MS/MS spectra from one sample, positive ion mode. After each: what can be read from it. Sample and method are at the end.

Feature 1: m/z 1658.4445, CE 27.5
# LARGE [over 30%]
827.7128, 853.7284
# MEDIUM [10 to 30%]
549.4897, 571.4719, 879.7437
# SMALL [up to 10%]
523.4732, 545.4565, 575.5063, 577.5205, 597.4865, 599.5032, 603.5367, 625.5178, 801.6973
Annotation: Ion formula probably C106H193O12+. This ion alone may not settle the call. Some main peaks are unassigned, so the spectrum may be mixed. RT 20.7 min.

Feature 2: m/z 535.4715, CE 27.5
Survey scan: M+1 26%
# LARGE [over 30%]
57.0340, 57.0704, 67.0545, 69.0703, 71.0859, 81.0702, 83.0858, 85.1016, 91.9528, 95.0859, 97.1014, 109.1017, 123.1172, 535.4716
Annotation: Likely formula C34H64O5 ([M+H-H2O]+, ion C34H63O4+). (p = 0.79). RT 20.5 min.
Peak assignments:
- m/z 535.4716 precursor
- m/z 123.1172 C9H15+
- m/z 109.1017 C8H13+
- m/z 97.1014 C7H13+
- m/z 95.0859 C7H11+
- m/z 85.1016 C6H13+
- m/z 83.0858 C6H11+
- m/z 81.0702 C6H9+
- m/z 71.0859 C5H11+
- m/z 69.0703 C5H9+
- m/z 67.0545 C5H7+
- m/z 57.0704 C4H9+
- m/z 57.0340 C3H5O+

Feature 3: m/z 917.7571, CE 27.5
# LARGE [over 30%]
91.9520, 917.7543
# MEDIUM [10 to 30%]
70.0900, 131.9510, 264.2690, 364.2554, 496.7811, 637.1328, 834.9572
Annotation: Ion formula C58H102NaO6+; adduct and structure open. This ion alone may not settle the call. Some main peaks are unassigned, so the spectrum may be mixed. The spectrum may be mixed. RT 20.7 min.

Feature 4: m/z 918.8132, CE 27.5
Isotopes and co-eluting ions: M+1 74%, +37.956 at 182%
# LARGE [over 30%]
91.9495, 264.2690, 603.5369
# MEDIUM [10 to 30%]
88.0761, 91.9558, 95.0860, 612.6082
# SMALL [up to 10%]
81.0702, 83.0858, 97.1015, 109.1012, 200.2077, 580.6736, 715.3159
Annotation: Low-mass fragments fit 97.1015 C7H13+, 95.0860 C7H11+, 88.0761 C4H10NO+, 83.0858 C6H11+, 81.0702 C6H9+. No confident formula. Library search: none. RT 20.7 min.

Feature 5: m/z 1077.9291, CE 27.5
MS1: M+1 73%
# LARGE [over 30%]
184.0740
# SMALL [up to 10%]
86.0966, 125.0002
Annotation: Ion formula probably C65H126N2O7P+. (p = 0.64). RT 20.6 min.
Peak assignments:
- m/z 184.0740 C5H15NO4P+
- m/z 86.0966 C5H12N+

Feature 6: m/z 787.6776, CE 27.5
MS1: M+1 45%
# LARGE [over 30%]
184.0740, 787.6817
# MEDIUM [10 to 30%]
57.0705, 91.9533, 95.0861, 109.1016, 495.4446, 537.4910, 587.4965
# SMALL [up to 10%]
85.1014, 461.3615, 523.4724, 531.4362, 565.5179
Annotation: Low-mass fragments fit 109.1016 C8H13+, 95.0861 C7H11+, 85.1014 C6H13+, 57.0705 C4H9+. No confident formula. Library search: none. RT 20.6 min.

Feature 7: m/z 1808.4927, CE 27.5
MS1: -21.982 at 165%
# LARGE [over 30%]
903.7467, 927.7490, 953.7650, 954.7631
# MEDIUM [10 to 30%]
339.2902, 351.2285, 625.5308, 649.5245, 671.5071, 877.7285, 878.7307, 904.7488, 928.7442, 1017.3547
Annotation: Ion formula C116H200NaO12+; adduct and structure open. This ion alone may not settle the call. Some main peaks are unassigned, so the spectrum may be mixed. RT 20.5 min.

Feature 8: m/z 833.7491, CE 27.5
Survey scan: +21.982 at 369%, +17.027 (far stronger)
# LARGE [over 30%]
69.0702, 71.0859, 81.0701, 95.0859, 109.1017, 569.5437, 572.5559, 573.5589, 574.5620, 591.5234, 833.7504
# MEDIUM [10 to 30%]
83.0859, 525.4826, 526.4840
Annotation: Low-mass fragments fit 109.1017 C8H13+, 95.0859 C7H11+, 83.0859 C6H11+, 81.0701 C6H9+, 71.0859 C5H11+, 69.0702 C5H9+. No confident formula. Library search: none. RT 20.7 min.

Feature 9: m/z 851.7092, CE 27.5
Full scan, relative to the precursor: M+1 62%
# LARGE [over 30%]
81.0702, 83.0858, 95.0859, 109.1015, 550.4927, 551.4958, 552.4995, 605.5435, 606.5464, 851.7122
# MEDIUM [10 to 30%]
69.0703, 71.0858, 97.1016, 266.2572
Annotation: Ion formula probably C53H96NaO6+. A better scan would help confirm this. (p = 0.85). RT 20.6 min.
Peak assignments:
- m/z 851.7122 precursor
- m/z 109.1015 C8H13+
- m/z 97.1016 C7H13+
- m/z 95.0859 C7H11+
- m/z 83.0858 C6H11+
- m/z 81.0702 C6H9+
- m/z 71.0858 C5H11+
- m/z 69.0703 C5H9+

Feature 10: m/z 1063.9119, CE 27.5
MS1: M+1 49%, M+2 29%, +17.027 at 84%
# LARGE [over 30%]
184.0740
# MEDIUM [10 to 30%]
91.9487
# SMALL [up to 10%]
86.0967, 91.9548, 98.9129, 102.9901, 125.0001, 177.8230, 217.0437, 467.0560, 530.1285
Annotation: Likely the lipid PC O-56:5 (C64H120NO7P, [M+NH4]+). (p = 0.71). RT 20.6 min.
Peak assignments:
- m/z 184.0740 C5H15NO4P+
- m/z 86.0967 C5H12N+

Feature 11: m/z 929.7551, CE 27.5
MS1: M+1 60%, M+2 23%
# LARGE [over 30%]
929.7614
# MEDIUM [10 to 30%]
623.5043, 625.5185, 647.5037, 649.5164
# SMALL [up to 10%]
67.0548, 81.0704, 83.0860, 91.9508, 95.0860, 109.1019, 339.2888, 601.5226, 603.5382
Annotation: Ion formula probably C59H102NaO6+. RT 20.6 min.
Peak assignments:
- m/z 929.7614 precursor
- m/z 109.1019 C8H13+
- m/z 95.0860 C7H11+
- m/z 83.0860 C6H11+
- m/z 81.0704 C6H9+
- m/z 67.0548 C5H7+

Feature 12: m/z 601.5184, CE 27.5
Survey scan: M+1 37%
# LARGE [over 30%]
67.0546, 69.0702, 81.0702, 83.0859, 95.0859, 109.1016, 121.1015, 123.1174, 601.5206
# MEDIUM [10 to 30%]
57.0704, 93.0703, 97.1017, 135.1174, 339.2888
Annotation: Likely formula C39H70O5 ([M+H-H2O]+, ion C39H69O4+). (p = 0.89). RT 20.7 min.
Peak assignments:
- m/z 601.5206 precursor
- m/z 339.2888 C21H39O3+
- m/z 135.1174 C10H15+
- m/z 123.1174 C9H15+
- m/z 121.1015 C9H13+
- m/z 109.1016 C8H13+
- m/z 97.1017 C7H13+
- m/z 95.0859 C7H11+
- m/z 93.0703 C7H9+
- m/z 83.0859 C6H11+
- m/z 81.0702 C6H9+
- m/z 69.0702 C5H9+
- m/z 67.0546 C5H7+
- m/z 57.0704 C4H9+

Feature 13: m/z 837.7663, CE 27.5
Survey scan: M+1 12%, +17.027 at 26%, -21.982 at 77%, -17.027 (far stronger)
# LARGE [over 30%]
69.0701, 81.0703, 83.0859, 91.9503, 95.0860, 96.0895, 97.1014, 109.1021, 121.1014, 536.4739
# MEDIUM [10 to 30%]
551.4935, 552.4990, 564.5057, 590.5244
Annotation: Ion formula C51H101N2O6+; adduct and structure open. This ion alone may not settle the call. (p = 0.98). RT 20.6 min.
Peak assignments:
- m/z 564.5057 C35H66NO4+
- m/z 552.4990 C34H66NO4+
- m/z 536.4739 C33H62NO4+
- m/z 121.1014 C9H13+
- m/z 109.1021 C8H13+
- m/z 97.1014 C7H13+
- m/z 95.0860 C7H11+
- m/z 83.0859 C6H11+
- m/z 81.0703 C6H9+
- m/z 69.0701 C5H9+

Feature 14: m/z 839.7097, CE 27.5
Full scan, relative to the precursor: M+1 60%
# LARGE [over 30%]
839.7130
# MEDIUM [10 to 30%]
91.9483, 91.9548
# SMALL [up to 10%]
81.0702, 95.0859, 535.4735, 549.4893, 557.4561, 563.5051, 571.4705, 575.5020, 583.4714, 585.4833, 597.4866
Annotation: Ion formula C52H96NaO6+; adduct and structure open. A better scan would help confirm this. (p = 0.95). RT 20.6 min.
Peak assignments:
- m/z 839.7130 precursor
- m/z 597.4866 C37H66NaO4+
- m/z 585.4833 C36H66NaO4+
- m/z 583.4714 C36H64NaO4+
- m/z 95.0859 C7H11+
- m/z 81.0702 C6H9+

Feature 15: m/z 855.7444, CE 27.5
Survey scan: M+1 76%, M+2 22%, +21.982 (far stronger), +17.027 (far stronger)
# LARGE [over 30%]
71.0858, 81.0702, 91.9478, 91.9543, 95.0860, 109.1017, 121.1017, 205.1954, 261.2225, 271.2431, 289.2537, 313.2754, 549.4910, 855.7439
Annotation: Likely formula C55H98O6 ([M+H]+, ion C55H99O6+). Likely class: Glycerolipids. A better scan would help confirm this. (p = 0.87). RT 20.6 min.
Peak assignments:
- m/z 855.7439 precursor
- m/z 549.4910 C35H65O4+
- m/z 313.2754 C19H37O3+
- m/z 289.2537 C20H33O+
- m/z 271.2431 C20H31+
- m/z 261.2225 C18H29O+
- m/z 205.1954 C15H25+
- m/z 121.1017 C9H13+
- m/z 109.1017 C8H13+
- m/z 95.0860 C7H11+
- m/z 81.0702 C6H9+
- m/z 71.0858 C5H11+

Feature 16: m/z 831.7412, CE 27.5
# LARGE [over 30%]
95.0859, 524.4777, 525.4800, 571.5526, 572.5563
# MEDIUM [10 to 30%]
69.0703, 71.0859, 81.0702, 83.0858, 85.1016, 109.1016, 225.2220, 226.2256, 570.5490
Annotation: Ion formula probably C53H99O6+. The spectrum may be mixed. RT 20.7 min.
Peak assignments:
- m/z 225.2220 C15H29O+
- m/z 109.1016 C8H13+
- m/z 95.0859 C7H11+
- m/z 85.1016 C6H13+
- m/z 83.0858 C6H11+
- m/z 81.0702 C6H9+
- m/z 71.0859 C5H11+
- m/z 69.0703 C5H9+

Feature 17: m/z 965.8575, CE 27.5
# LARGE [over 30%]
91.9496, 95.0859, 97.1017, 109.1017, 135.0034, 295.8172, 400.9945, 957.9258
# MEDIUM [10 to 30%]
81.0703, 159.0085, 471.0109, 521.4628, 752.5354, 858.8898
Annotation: Low-mass fragments fit 109.1017 C8H13+, 97.1017 C7H13+, 95.0859 C7H11+, 81.0703 C6H9+. No confident formula. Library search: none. RT 20.7 min.

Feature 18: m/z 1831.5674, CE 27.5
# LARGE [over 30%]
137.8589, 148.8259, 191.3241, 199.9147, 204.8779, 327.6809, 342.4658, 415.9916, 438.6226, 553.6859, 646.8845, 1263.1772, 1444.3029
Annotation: Ion formula C118H208NO12+; adduct and structure open. This ion alone may not settle the call. Some main peaks are unassigned, so the spectrum may be mixed. RT 20.7 min.

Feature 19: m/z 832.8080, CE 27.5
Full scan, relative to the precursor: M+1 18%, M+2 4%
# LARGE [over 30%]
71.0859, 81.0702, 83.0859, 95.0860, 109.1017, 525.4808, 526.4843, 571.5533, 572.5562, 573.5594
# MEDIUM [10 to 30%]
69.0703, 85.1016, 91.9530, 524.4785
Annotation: Low-mass fragments fit 109.1017 C8H13+, 95.0860 C7H11+, 85.1016 C6H13+, 83.0859 C6H11+, 81.0702 C6H9+, 71.0859 C5H11+, 69.0703 C5H9+. No confident formula. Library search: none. RT 20.7 min.

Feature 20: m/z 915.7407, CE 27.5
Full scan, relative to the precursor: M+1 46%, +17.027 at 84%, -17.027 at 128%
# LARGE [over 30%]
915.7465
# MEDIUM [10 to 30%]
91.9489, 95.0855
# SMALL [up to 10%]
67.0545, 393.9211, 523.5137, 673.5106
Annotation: Ion formula C58H100NaO6+; adduct and structure open. This ion alone may not settle the call. RT 20.6 min.

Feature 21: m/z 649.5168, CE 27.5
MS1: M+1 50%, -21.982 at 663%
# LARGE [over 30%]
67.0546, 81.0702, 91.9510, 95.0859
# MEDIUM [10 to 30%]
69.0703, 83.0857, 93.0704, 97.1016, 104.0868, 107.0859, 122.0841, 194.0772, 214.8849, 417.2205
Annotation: Ion formula C43H69O4+; adduct and structure open. A better scan would help confirm this. (p = 0.94). RT 20.6 min.
Peak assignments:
- m/z 107.0859 C8H11+
- m/z 97.1016 C7H13+
- m/z 95.0859 C7H11+
- m/z 93.0704 C7H9+
- m/z 83.0857 C6H11+
- m/z 81.0702 C6H9+
- m/z 69.0703 C5H9+
- m/z 67.0546 C5H7+

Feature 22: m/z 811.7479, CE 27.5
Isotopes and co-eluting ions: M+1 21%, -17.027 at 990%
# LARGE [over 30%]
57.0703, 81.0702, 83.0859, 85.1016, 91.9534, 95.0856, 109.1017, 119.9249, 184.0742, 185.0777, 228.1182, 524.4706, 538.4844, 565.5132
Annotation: Low-mass fragments fit 109.1017 C8H13+, 85.1016 C6H13+, 83.0859 C6H11+, 81.0702 C6H9+, 57.0703 C4H9+. No confident formula. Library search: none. RT 20.6 min.

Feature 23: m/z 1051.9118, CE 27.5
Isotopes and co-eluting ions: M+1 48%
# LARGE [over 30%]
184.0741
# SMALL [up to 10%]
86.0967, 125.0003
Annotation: Likely formula C63H120NO7P ([M+NH4]+, ion C63H124N2O7P+). (p = 0.72). RT 20.7 min.
Ranked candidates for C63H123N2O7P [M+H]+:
- CCCCCCCCC=CCCCCCCCCCCCCCC(=O)OC(C=CCCCCCCCCCCCCC)C(COP(=O)([O-])OCC[N+](C)(C)C)NC(=O)CCCCCCCCCCCCCCC, p=0.06
- CCCCCCCCC=CCCCCCCCCCCCC(=O)OC(C=CCCCCCCCCCCCCC)C(COP(=O)([O-])OCC[N+](C)(C)C)NC(=O)CCCCCCCCCCCCCCCCC, p=0.04
- something else, p=0.90
Peak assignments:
- m/z 184.0741 C5H15NO4P+
- m/z 86.0967 C5H12N+

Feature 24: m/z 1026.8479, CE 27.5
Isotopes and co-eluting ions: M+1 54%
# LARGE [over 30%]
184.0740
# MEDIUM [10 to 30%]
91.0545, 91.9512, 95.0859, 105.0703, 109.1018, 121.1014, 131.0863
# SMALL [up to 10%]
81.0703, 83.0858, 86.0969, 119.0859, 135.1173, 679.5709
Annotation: Low-mass fragments fit 135.1173 C10H15+, 131.0863 C10H11+, 119.0859 C9H11+, 109.1018 C8H13+, 105.0703 C8H9+, 95.0859 C7H11+, 91.0545 C7H7+, 86.0969 C5H12N+, 83.0858 C6H11+, 81.0703 C6H9+. No confident formula. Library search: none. RT 20.7 min.

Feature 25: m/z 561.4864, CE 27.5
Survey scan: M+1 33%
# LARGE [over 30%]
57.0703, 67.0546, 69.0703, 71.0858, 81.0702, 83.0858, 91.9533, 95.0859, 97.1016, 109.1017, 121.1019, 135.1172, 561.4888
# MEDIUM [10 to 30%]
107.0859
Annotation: Ion formula C36H65O4+; adduct and structure open. A better scan would help confirm this. (p = 0.97). RT 20.5 min.
Peak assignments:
- m/z 561.4888 precursor
- m/z 135.1172 C10H15+
- m/z 121.1019 C9H13+
- m/z 109.1017 C8H13+
- m/z 107.0859 C8H11+
- m/z 97.1016 C7H13+
- m/z 95.0859 C7H11+
- m/z 83.0858 C6H11+
- m/z 81.0702 C6H9+
- m/z 71.0858 C5H11+
- m/z 69.0703 C5H9+
- m/z 67.0546 C5H7+
- m/z 57.0703 C4H9+

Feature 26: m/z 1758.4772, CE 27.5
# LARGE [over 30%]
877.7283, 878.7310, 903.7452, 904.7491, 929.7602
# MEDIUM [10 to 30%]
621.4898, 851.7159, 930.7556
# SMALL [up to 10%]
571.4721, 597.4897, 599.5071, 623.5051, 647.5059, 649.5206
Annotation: Ion formula probably C114H197O12+. This ion alone may not settle the call. Some main peaks are unassigned, so the spectrum may be mixed. RT 20.6 min.

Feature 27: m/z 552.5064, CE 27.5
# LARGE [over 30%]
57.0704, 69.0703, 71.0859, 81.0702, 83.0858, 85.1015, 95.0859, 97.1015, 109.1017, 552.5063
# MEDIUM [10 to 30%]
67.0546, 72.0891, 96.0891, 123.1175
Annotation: Ion formula probably C35H67O4+. The spectrum may be mixed. RT 20.7 min.

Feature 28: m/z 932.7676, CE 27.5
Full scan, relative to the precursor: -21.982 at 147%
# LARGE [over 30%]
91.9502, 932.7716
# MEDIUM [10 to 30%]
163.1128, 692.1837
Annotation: Ion formula probably C58H103NNaO6+. This ion alone may not settle the call. RT 20.7 min.

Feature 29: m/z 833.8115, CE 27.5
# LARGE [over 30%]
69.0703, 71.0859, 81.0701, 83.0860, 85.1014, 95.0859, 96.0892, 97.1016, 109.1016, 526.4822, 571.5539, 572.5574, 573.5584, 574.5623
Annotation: Low-mass fragments fit 109.1016 C8H13+, 97.1016 C7H13+, 95.0859 C7H11+, 85.1014 C6H13+, 83.0860 C6H11+, 81.0701 C6H9+, 71.0859 C5H11+, 69.0703 C5H9+. No confident formula. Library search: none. The spectrum may be mixed. RT 20.7 min.

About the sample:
Organism: Mus musculus
Instrument: Thermo Q Exactive Orbitrap
Treatment: vehicle
Material: blood plasma
Medium: linoleic acid-enriched diet
Sample metadata: sample source: Plasma; chromatography: Reversed phase; Thermo Acclaim C30 (150 x 2.1mm,3um); diet: LA
Study: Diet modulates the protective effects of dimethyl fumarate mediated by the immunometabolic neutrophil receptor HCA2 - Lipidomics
